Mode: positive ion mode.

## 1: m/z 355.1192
{"x": [337.107,201.054,305.080,137.060,353.160,233.063,262.065,325.109,355.118,293.064], "y": [100.0,61.1,52.7,50.8,40.5,26.7,26.7,26.7,25.6,24.4], "assignment": ["C20H17O5+","C12H9O3+","C19H13O4+","C8H9O2+","","","","C19H17O5+","C20H19O6+ (precursor)",""]}
ID: C20H19O6+; most likely C20H18O6 as [M+H]+. No structure assigned. tR 3.9 min.

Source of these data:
Sample origin: Citrus sinensis
MS platform: maXis 4G
Preparation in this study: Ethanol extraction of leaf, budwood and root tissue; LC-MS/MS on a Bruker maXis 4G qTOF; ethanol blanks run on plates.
Run details: extract: ethanol; disease rating: 2.5; strain: Valencia scion; material: Budwood; setting: orchard grove; genotype: rootstock Swingle
Project: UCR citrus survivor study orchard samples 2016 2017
